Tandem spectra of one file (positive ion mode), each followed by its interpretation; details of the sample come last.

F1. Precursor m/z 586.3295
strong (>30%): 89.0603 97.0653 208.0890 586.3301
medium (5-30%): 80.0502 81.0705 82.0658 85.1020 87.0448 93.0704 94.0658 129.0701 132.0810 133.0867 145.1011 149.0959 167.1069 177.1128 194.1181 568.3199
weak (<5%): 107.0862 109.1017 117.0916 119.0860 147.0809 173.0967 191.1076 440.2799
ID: Losses from the precursor: H2O to 568.3199. By mass alone: 149.0959 C10H13O+, 132.0810 C9H10N+, 129.0701 C10H9+, 119.0860 C9H11+, 117.0916 C6H13O2+, 109.1017 C8H13+, 107.0862 C8H11+, 97.0653 C6H9O+, 94.0658 C6H8N+, 93.0704 C7H9+, 89.0603 C4H9O2+, 82.0658 C5H8N+, 81.0705 C6H9+, 80.0502 C5H6N+. Retention 634 s.

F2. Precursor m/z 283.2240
strong (>30%): 283.2279 [precursor]
medium (5-30%): 81.0705 [C6H9+] 83.0862 [C6H11+] 93.0704 [C7H9+] 95.0860 [C7H11+] 97.1016 [C7H13+] 107.0859 [C8H11+] 109.1017 [C8H13+] 111.1168 [C8H15+] 119.0858 [C9H11+] 121.1014 [C9H13+] 123.1171 [C9H15+] 133.1016 [C10H13+] 135.1168 [C10H15+] 145.1016 149.1327 [C11H17+] 159.1173 161.0960 163.0755 163.1483 [C12H19+] 173.1328 181.1015 209.1328 223.1484 227.1070 241.1593 251.2010 [C16H27O2+ (CH4O lost)] 265.1597
ID: Tentative composition C17H31O3+. (p = 0.64). Retention 640 s.

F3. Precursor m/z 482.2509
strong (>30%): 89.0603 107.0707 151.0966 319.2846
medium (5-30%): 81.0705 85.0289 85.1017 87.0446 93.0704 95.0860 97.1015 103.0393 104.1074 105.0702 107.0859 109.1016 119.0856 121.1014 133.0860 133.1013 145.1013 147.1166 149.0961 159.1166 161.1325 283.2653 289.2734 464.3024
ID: Candidate ion formulas, none certain: C21H41NO9P+, score 0.76. If C21H41NO9P+: main product ions: 319.2846 C18H39O4+, 289.2734 C17H37O3+, 161.1325 C12H17+, 159.1166 C12H15+, 151.0966 C6H15O4+, 149.0961 C10H13O+, 147.1166 C11H15+, 133.1013 C10H13+, 133.0860 C6H13O3+, 121.1014 C9H13+, 119.0856 C9H11+, 109.1016 C8H13+, 107.0859 C8H11+, 107.0707 C4H11O3+, 105.0702 C8H9+, 104.1074 C5H14NO+, 103.0393 C4H7O3+, 97.1015 C7H13+, 95.0860 C7H11+, 93.0704 C7H9+, 89.0603 C4H9O2+, 87.0446 C4H7O2+, 85.1017 C6H13+, 85.0289 C4H5O2+, 81.0705 C6H9+. Retention 632 s.

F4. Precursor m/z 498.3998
strong (>30%): 125.0963 [C8H13O+] 279.1171
medium (5-30%): 83.0861 [C6H11+] 97.1016 [C7H13+] 107.0859 [C8H11+] 135.0805 [C9H11O+] 153.0910 [C9H13O2+] 203.1277 [C10H19O4+] 247.0908 277.1200 278.1235 449.2118
weak (<5%): 76.9973 79.0548 81.0705 89.0603 93.0704 109.1014 133.0860 157.1225 171.1018 185.1171
ID: Ion C25H56NO8+, likely [M+NH4]+ of C25H52O8; structure open. Class: Organooxygen compounds. A better scan would help confirm this. (p = 0.91). Retention 637 s.
Chance of each structure for C25H52O8 [M+NH4]+: 0.34 CCCCCCCCCCCOCCOCCOCCOCCOCCOCCOCCO | 0.66 other

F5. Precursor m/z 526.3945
strong (>30%): 89.0602 [C4H9O2+] 133.0865 [C6H13O3+] 195.1226 [C8H19O5+] 377.3262 [C21H45O5+] 473.2034
medium (5-30%): 79.0548 [C6H7+] 81.0705 [C6H9+] 85.1018 [C6H13+] 93.0705 [C7H9+] 95.0496 [C6H7O+] 95.0860 [C7H11+] 105.0702 [C8H9+] 107.0858 [C8H11+] 109.1015 [C8H13+] 119.0856 [C9H11+] 123.0808 [C8H11O+] 131.0856 [C10H11+] 133.1017 [C10H13+] 151.0764 [C9H11O2+] 151.0964 [C6H15O4+] 161.1320 [C12H17+] 169.0866 [C9H13O3+] 177.1125 [C8H17O4+] 183.1019 [C10H15O3+] 319.2836 333.2998 [C19H41O4+] 363.3100 [C20H43O5+] 491.2138
ID: Tentative composition C26H56NO9+. (p = 0.59). Retention 640 s.

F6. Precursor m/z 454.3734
strong (>30%): 89.0603 [C4H9O2+] 95.0862 [C7H11+] 109.1014 [C8H13+] 133.0864 [C6H13O3+] 133.1009 [C10H13+]
medium (5-30%): 79.0547 [C6H7+] 81.0705 [C6H9+] 85.0290 [C4H5O2+] 85.1017 [C6H13+] 93.0703 [C7H9+] 95.0495 [C6H7O+] 105.0703 [C8H9+] 107.0858 [C8H11+] 111.0443 [C6H7O2+] 115.0757 [C6H11O2+] 119.0857 [C9H11+] 121.0649 [C8H9O+] 121.1014 [C9H13+] 131.0861 [C10H11+] 135.1172 [C10H15+] 145.1014 147.1169 [C11H15+] 149.0963 [C10H13O+] 159.1167 [C12H15+] 171.1168 [C13H15+] 173.1327 [C13H17+] 177.1122 [C8H17O4+] 283.1740
ID: [M+NH4]+ of C23H48O7; a weak lead is CCCCCCCCCCCOCCOCCOCCOCCOCCOCCO or something close to it. Class: Organooxygen compounds. A better scan would help confirm this. (p = 0.60). Retention 639 s.
Chance of each structure for C23H48O7 [M+NH4]+: 0.60 CCCCCCCCCCCOCCOCCOCCOCCOCCOCCO | 0.40 other

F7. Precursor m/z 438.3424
strong (>30%): 227.2005 [C14H27O2+]
medium (5-30%): 87.0446 [C4H7O2+] 89.0603 [C4H9O2+] 107.0706 [C4H11O3+] 275.2581 [C16H35O3+]
weak (<5%): 85.1018 289.2736
ID: [M+NH4]+ of C22H44O7; probably CCCCCCCCCCCC(=O)OCCOCCOCCOCCOCCO or a near isomer. (p = 0.76). Retention 636 s.
Chance of each structure for C22H44O7 [M+NH4]+: 0.76 CCCCCCCCCCCC(=O)OCCOCCOCCOCCOCCO | 0.24 other

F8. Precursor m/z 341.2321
strong (>30%): 115.0393 [C5H7O3+] 133.1014 [C10H13+] 137.0598 [C8H9O2+] 165.0548 [C9H9O3+] 193.1224 [C12H17O2+] 221.1163 253.1430 [C14H21O4+ (C5H12O lost)] 281.2119 [C17H29O3+ (C2H4O2 lost)] 309.2107
medium (5-30%): 81.0705 [C6H9+] 93.0702 [C7H9+] 95.0861 [C7H11+] 105.0703 [C8H9+] 107.0859 [C8H11+] 109.1014 [C8H13+] 119.0856 [C9H11+] 121.1012 [C9H13+] 123.0440 [C7H7O2+] 135.0806 [C9H11O+] 147.1172 [C11H15+] 175.1123 [C12H15O+] 179.1067 [C11H15O2+] 183.0656 [C9H11O4+] 197.0809 [C10H13O4+] 239.1259 249.1851 [C16H25O2+ (C3H8O3 lost)] 277.1796 [C17H25O3+ (C2H8O2 lost)] 309.1488
ID: Ion C19H33O5+, likely [M+H]+ of C19H32O5; structure open. (p = 0.79). Retention 634 s.

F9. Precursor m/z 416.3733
strong (>30%): 283.2631 [C18H35O2+]
medium (5-30%): 297.2788 [C19H37O2+] 416.3729 [precursor]
weak (<5%): 81.0705 83.0860 95.0860 [C7H11+] 107.0859 109.1014 119.0859 121.1011 129.0702 131.0856 161.0961 381.2427
ID: Tentative composition C24H50NO4+. (p = 0.71). Retention 636 s.

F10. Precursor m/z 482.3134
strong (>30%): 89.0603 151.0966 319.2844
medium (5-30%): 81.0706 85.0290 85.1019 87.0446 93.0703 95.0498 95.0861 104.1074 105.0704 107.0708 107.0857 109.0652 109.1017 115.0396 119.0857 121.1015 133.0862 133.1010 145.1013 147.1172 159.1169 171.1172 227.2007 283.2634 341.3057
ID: By mass alone: 171.1172 C13H15+, 159.1169 C12H15+, 151.0966 C6H15O4+, 147.1172 C11H15+, 133.1010 C10H13+, 133.0862 C6H13O3+, 121.1015 C9H13+, 119.0857 C9H11+, 115.0396 C5H7O3+, 109.1017 C8H13+, 109.0652 C7H9O+, 107.0857 C8H11+, 107.0708 C4H11O3+, 105.0704 C8H9+, 104.1074 C5H14NO+, 95.0861 C7H11+, 95.0498 C6H7O+, 93.0703 C7H9+, 89.0603 C4H9O2+, 87.0446 C4H7O2+, 85.0290 C4H5O2+, 81.0706 C6H9+. Retention 634 s.

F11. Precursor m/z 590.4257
strong (>30%): 89.0602 121.0651 [C8H9O+] 133.0860 291.2318 [C19H31O2+]
medium (5-30%): 81.0706 [C6H9+] 85.1018 [C6H13+] 87.0447 [C4H7O2+] 93.0706 [C7H9+] 95.0495 [C6H7O+] 95.0862 [C7H11+] 105.0705 [C8H9+] 107.0860 [C8H11+] 109.0654 [C7H9O+] 109.1016 [C8H13+] 121.1016 [C9H13+] 123.0808 [C8H11O+] 131.0854 [C10H11+] 133.1015 [C10H13+] 135.0808 [C9H11O+] 145.1013 147.0806 [C10H11O+] 149.0957 [C10H13O+] 163.1120 [C11H15O+] 165.0913 [C10H13O2+] 177.1125 191.1069 [C12H15O2+] 247.2061 [C17H27O+] 573.4003 [C31H57O9+ (NH3 lost)]
ID: [M+NH4]+ of C31H56O9; a weak lead is CCCCCCCCCc1ccc(OCCOCCOCCOCCOCCOCCOCCOCCO)cc1 or something close to it. Class: Phenol ethers. (p = 0.52). Retention 640 s.
Chance of each structure for C31H56O9 [M+NH4]+: 0.30 CCCCCCCCCc1ccc(OCCOCCOCCOCCOCCOCCOCCOCCO)cc1 | 0.20 CCCCCCC(C)(C)c1ccc(OCCOCCOCCOCCOCCOCCOCCOCCO)cc1 | 0.50 other

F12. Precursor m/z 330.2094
strong (>30%): 101.0602 [C5H9O2+] 169.1046 [C10H17S+] 229.1256 [C12H21O2S+] 270.1337 298.1281
medium (5-30%): 81.0704 [C6H9+] 91.0547 [C7H7+] 93.0704 [C7H9+] 95.0862 [C7H11+] 102.0635 102.0917 [C5H12NO+] 107.0860 [C8H11+] 121.1013 [C9H13+] 127.0580 [C7H11S+] 129.0549 [C6H9O3+] 130.0580 135.1170 [C10H15+] 149.0235 186.1314 [C10H20NS+] 220.1413 228.0858 234.1571 235.2065 [C16H27O+ (CH5NO2S lost)] 246.1521 [C12H24NO2S+ (C5H8O lost)] 263.2008 [C17H27O2+ (H5NOS lost)] 270.1883 [C15H28NOS+ (C2H4O2 lost)] 298.1866 330.2123 [precursor]
ID: Ion C17H32NO3S+, likely [M+H]+ of C17H31NO3S; structure open. A better scan would help confirm this. (p = 0.85). Retention 630 s.

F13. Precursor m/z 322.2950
strong (>30%): 89.0603 151.0965 [C6H15O4+]
medium (5-30%): 85.1018 [C6H13+] 107.0706 [C4H11O3+] 133.0860 165.1122 [C7H17O4+]
weak (<5%): 305.2708
ID: [M+NH4]+ of C17H36O4; a weak lead is 2-[2-(2-undecoxyethoxy)ethoxy]ethanol, CCCCCCCCCCCOCCOCCOCCO or something close to it. (p = 0.69). Retention 637 s.
Chance of each structure for C17H36O4 [M+NH4]+: 0.69 2-[2-(2-undecoxyethoxy)ethoxy]ethanol, CCCCCCCCCCCOCCOCCOCCO | 0.07 2-[2-[2-(9-methyldecoxy)ethoxy]ethoxy]ethanol, CC(C)CCCCCCCCOCCOCCOCCO | 0.24 other

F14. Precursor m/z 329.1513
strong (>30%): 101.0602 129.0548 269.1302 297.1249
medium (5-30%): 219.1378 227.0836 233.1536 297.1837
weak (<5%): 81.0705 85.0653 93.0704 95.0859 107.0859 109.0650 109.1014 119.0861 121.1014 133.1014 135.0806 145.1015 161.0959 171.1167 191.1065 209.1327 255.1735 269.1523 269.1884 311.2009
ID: Losses from the precursor: CH4O to 297.1249, C2H4O2 to 269.1302. Candidate ion formulas, none certain: C16H26O5P+, score 0.50. The first would be C16H25O5P as [M+H]+. If C16H26O5P+: main product ions: 297.1249 C15H22O4P+, 269.1302 C14H22O3P+, 233.1536 C15H21O2+, 227.0836 C11H16O3P+, 219.1378 C14H19O2+, 191.1065 C12H15O2+, 101.0602 C5H9O2+, 95.0859 C7H11+. Retention 630 s.

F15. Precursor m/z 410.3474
strong (>30%): 89.0602 133.0859
medium (5-30%): 85.1017 [C6H13+] 177.1120 239.1487 [C10H23O6+] 393.3207 [C21H45O6+ (NH3 lost)]
weak (<5%): 97.1016 99.1172 117.0911 151.0964 [C6H15O4+] 195.1226 243.2316
ID: [M+NH4]+ of C21H44O6; a weak lead is 2-[2-[2-[2-(2-undecoxyethoxy)ethoxy]ethoxy]ethoxy]ethanol, CCCCCCCCCCCOCCOCCOCCOCCOCCO or something close to it. Class: Organooxygen compounds. (p = 0.66). Retention 637 s.
Chance of each structure for C21H44O6 [M+NH4]+: 0.66 2-[2-[2-[2-(2-undecoxyethoxy)ethoxy]ethoxy]ethoxy]ethanol, CCCCCCCCCCCOCCOCCOCCOCCOCCO | 0.05 CC(C)CCCCCCCCOCCOCCOCCOCCOCCO | 0.29 other

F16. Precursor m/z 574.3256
strong (>30%): 313.2736 [C19H37O3+]
medium (5-30%): 81.0705 [C6H9+] 83.0862 [C6H11+] 85.1018 [C6H13+] 95.0861 [C7H11+] 97.1018 [C7H13+] 109.1016 [C8H13+] 123.1169 [C9H15+] 239.2372 [C16H31O+] 257.2469 331.2847 [C19H39O4+]
weak (<5%): 89.0602 [C4H9O2+] 93.0705 [C7H9+] 95.0498 99.0445 105.0705 107.0861 119.0857 121.1017 131.0860 133.0861 133.1016 137.1330 144.0655 147.1174 159.1174 191.0010 536.3974
ID: Tentatively the lipid SQMG 16:0 (C25H48O11S, [M+NH4]+). (p = 0.58). Retention 636 s.

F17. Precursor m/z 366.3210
strong (>30%): 89.0602 133.0860 195.1227 [C8H19O5+] 349.2949 [C19H41O5+ (NH3 lost)]
medium (5-30%): 85.1017 [C6H13+] 107.0706 [C4H11O3+] 151.0965 [C6H15O4+] 177.1122
weak (<5%): 97.1017 109.1014 162.1274 201.1644 243.2320
ID: [M+NH4]+ of C19H40O5; a weak lead is 2-[2-[2-(2-undecoxyethoxy)ethoxy]ethoxy]ethanol, CCCCCCCCCCCOCCOCCOCCOCCO or something close to it. (p = 0.51). Retention 639 s.
Chance of each structure for C19H40O5 [M+NH4]+: 0.27 2-[2-[2-(2-undecoxyethoxy)ethoxy]ethoxy]ethanol, CCCCCCCCCCCOCCOCCOCCOCCO | 0.73 other

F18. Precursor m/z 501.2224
strong (>30%): 465.2456 [C23H38NaO8+ (HCl lost)] 501.2159
medium (5-30%): 79.0548 [C6H7+] 81.0704 [C6H9+] 93.0704 [C7H9+] 95.0860 [C7H11+] 97.1017 [C7H13+] 105.0703 [C8H9+] 107.0859 [C8H11+] 109.1015 [C8H13+] 119.0857 [C9H11+] 121.1011 [C9H13+] 123.0806 [C8H11O+] 123.1169 [C9H15+] 125.0965 [C8H13O+] 133.1012 [C10H13+] 135.0805 [C9H11O+] 145.1014 147.1171 [C11H15+] 149.0959 [C10H13O+] 153.0909 [C9H13O2+] 159.1167 [C12H15+] 173.0957 [C12H13O+] 225.1105 [C10H18NaO4+] 236.1496 341.2665 355.2818 443.2648 [C23H39O8+ (ClNa lost)]
ID: Tentative composition C23H39ClNaO8+. Another ion of the same compound would help confirm this. (p = 0.71). Retention 638 s.

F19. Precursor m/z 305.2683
strong (>30%): 89.0602
medium (5-30%): 85.1017 [C6H13+] 107.0706 [C4H11O3+] 133.0859 151.0964 [C6H15O4+]
ID: [M+H]+ of C17H36O4; probably 2-[2-(2-undecoxyethoxy)ethoxy]ethanol, CCCCCCCCCCCOCCOCCOCCO or a near isomer. Class: Organooxygen compounds. (p = 0.71). Retention 638 s.
Chance of each structure for C17H36O4 [M+H]+: 0.71 2-[2-(2-undecoxyethoxy)ethoxy]ethanol, CCCCCCCCCCCOCCOCCOCCO | 0.03 2-[2-[2-(8-methyldecoxy)ethoxy]ethoxy]ethanol, CCC(C)CCCCCCCOCCOCCOCCO | 0.26 other

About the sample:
Source given for the study: environmental samples
Acquired on: Q Exactive
Preparation in this study: Seawater dissolved organic matter extracted on PPL solid-phase cartridges; non-targeted LC-MS/MS on a Q Exactive.
Setting: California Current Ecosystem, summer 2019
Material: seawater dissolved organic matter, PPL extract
Extract: PPL solid-phase extraction
Data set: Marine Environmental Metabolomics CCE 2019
